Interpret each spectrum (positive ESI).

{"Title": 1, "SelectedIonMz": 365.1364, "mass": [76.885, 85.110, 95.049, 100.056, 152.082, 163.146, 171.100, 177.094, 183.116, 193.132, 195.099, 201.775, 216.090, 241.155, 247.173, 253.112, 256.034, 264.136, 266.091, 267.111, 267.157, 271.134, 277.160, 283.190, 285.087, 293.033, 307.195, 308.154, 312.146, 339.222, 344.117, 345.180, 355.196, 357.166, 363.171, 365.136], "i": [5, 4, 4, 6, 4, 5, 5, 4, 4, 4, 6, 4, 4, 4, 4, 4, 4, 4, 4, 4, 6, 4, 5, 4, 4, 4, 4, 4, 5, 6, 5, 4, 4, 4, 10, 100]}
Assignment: Ion formula C20H22NaO5+; adduct and structure open. This ion alone may not settle the call. RT = 3.9 min

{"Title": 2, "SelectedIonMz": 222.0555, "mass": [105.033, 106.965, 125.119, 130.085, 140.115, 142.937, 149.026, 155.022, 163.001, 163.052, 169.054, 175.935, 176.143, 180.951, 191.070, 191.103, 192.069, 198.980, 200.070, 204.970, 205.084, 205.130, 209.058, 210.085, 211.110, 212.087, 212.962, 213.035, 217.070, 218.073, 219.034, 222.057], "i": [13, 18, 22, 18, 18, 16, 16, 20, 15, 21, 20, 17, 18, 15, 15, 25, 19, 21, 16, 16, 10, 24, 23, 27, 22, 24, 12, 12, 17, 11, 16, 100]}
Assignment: Ion formula C9H13NNaO2S+; adduct and structure open. This ion alone may not settle the call. Some main peaks are unassigned, so the spectrum may be mixed. RT = 3.9 min

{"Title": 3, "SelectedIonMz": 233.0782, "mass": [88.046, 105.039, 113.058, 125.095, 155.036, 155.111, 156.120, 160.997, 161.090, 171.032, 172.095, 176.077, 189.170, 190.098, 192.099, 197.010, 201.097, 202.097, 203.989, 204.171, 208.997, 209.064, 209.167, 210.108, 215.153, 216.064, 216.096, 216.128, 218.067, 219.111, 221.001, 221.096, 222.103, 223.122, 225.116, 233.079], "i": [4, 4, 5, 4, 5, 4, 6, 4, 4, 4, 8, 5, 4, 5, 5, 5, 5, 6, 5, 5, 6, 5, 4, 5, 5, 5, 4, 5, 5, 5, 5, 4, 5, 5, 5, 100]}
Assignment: Tentative composition C11H14NaO4+. This ion alone may not settle the call. RT = 4.0 min

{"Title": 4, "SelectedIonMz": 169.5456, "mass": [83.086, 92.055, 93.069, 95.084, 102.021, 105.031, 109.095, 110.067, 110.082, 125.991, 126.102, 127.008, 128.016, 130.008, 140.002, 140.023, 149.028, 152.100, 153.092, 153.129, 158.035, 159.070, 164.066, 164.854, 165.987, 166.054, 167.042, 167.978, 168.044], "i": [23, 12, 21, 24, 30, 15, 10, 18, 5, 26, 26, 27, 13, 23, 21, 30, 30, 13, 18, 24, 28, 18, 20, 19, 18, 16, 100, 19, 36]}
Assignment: Unassigned. RT = 4.0 min

{"Title": 5, "SelectedIonMz": 317.2429, "mass": [105.030, 109.069, 127.078, 136.907, 149.061, 150.062, 198.184, 199.188, 229.126, 231.098, 236.118, 283.190, 317.246], "i": [6, 5, 4, 5, 31, 10, 100, 10, 4, 5, 4, 4, 25], "label": ["C2H5N2O3+", "", "", "", "C9H9O2+ (loss of C7H24N2O2)", "", "C12H24NO+ (loss of C4H9NO3)", "", "", "", "", "", "precursor"]}
Assignment: [M+H]+ of C16H32N2O4, probably 2-[2-(decanoylamino)ethyl-(2-hydroxyethyl)amino]acetic acid, CCCCCCCCCC(=O)NCCN(CCO)CC(=O)O. This scan alone may not settle the call. (p = 0.72). RT = 4.0 min.
Chance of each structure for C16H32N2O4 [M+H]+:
2-[2-(decanoylamino)ethyl-(2-hydroxyethyl)amino]acetic acid, CCCCCCCCCC(=O)NCCN(CCO)CC(=O)O: 72%
not listed: 28%

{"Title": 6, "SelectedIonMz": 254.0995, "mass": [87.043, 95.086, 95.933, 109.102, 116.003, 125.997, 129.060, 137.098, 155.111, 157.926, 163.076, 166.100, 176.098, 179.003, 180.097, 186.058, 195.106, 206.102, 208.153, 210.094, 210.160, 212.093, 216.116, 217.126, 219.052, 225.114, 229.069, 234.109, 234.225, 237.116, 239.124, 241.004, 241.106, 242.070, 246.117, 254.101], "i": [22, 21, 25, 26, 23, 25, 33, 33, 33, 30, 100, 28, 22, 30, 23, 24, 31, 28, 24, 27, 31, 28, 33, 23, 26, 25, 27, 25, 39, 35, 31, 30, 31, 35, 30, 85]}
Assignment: Ion formula C10H17NNaO5+; adduct and structure open. This scan alone may not settle the call. Some main peaks are unassigned, so the spectrum may be mixed. RT = 4.0 min

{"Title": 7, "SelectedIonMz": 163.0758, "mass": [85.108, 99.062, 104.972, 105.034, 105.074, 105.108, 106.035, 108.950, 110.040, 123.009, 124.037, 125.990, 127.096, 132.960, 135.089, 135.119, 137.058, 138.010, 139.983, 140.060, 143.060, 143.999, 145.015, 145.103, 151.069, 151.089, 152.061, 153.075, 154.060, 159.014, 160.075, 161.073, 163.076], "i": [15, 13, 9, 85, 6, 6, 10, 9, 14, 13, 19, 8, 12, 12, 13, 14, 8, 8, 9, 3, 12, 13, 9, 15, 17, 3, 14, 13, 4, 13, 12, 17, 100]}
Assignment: Tentative composition C10H11O2+. May be an in-source fragment. Some main peaks are unassigned, so the spectrum may be mixed. RT = 4.1 min

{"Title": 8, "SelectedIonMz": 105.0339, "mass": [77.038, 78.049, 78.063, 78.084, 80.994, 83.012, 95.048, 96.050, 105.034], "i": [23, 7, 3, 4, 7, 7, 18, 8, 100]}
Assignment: Ion formula C7H5O+; adduct and structure open. This scan alone may not settle the call. RT = 4.1 min

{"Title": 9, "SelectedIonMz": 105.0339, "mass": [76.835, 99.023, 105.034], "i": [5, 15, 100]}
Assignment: Ion formula C7H5O+; adduct and structure open. This scan alone may not settle the call. RT = 4.2 min

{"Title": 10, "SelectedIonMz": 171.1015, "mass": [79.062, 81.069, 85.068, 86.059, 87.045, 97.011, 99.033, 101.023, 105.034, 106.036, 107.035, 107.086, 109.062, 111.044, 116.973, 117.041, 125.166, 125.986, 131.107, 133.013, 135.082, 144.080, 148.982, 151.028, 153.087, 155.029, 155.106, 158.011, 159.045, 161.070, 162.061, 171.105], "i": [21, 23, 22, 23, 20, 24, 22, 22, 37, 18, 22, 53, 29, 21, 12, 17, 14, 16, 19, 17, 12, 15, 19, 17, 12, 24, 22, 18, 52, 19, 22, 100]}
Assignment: Losses from the precursor: CH2O2 + H2O to 107.086. Small ions: 107.086 C8H11+, 87.045 C4H7O2+. RT = 4.2 min

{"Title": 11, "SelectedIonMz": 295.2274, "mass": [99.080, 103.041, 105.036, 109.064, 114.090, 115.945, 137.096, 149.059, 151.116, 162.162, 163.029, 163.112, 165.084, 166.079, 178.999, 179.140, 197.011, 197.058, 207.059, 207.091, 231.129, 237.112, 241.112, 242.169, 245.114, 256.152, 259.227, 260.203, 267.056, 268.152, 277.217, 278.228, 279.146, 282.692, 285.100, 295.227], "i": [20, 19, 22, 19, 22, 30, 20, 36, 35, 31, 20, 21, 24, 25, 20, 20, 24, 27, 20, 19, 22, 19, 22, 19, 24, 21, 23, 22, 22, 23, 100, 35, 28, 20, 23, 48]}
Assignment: Tentative composition C18H31O3+. Some main peaks are unassigned, so the spectrum may be mixed. RT = 4.3 min

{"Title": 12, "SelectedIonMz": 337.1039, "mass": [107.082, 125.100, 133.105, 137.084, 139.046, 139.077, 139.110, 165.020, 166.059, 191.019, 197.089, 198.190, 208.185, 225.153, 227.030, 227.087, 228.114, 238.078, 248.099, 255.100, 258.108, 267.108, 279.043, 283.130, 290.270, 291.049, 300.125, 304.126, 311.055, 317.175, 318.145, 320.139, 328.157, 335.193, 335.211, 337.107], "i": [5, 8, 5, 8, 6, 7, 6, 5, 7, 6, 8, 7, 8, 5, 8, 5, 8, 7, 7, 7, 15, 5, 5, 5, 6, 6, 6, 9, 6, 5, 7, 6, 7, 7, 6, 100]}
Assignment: Tentative composition C18H18NaO5+. This ion alone may not settle the call. RT = 4.3 min

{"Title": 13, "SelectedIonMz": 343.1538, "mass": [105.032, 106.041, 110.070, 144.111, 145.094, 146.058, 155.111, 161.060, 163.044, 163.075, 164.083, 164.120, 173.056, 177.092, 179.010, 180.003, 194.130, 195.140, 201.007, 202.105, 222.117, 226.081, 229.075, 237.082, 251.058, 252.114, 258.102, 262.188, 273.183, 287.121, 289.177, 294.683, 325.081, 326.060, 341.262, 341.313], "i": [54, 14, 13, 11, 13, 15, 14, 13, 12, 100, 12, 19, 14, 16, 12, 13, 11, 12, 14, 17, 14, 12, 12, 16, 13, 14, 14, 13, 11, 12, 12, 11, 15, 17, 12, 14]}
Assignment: Likely formula C20H22O5 ([M+H]+, ion C20H23O5+). Some main peaks are unassigned, so the spectrum may be mixed. RT = 4.3 min

{"Title": 14, "SelectedIonMz": 575.2251, "mass": [155.143, 160.991, 225.173, 261.110, 262.111, 311.918, 337.104, 338.107, 358.082, 367.657, 501.961, 555.334], "i": [4, 10, 4, 52, 6, 4, 100, 19, 4, 4, 4, 4], "label": ["C10H19O+", "", "", "", "", "", "C18H18NaO5+", "", "", "", "", ""]}
Assignment: Tentative composition C31H36NaO9+. (p = 0.60). RT = 4.3 min

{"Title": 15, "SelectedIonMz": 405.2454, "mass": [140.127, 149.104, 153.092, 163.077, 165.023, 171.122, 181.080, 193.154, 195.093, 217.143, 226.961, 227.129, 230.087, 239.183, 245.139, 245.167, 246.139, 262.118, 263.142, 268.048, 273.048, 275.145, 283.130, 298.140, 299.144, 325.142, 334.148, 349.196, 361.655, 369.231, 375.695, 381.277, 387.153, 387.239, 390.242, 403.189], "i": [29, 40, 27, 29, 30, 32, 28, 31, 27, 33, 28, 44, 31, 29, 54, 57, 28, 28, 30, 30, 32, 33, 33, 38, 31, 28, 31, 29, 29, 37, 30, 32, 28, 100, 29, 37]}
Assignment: Tentative composition C20H37O8+. This scan alone may not settle the call. Some main peaks are unassigned, so the spectrum may be mixed. RT = 4.3 min

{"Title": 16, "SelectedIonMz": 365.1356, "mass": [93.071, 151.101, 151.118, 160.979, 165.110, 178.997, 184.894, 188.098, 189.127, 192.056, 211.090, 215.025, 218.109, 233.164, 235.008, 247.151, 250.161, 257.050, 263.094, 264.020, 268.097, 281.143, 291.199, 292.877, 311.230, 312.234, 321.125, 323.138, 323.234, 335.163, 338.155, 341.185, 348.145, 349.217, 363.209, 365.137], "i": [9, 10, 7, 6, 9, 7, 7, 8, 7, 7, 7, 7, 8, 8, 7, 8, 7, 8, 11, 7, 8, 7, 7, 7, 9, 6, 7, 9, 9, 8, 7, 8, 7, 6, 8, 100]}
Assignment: Tentative composition C20H22NaO5+. This ion alone may not settle the call. RT = 4.4 min

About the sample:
Sample origin: Homo sapiens
Instrument: maXis (Bruker Daltonics maXis series)
Preparation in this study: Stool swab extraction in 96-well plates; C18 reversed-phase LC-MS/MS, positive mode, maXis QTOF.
Sample metadata: material: human stool
Project: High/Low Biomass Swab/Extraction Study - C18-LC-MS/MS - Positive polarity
Tags: HighBiomass, LowBiomass
Accession: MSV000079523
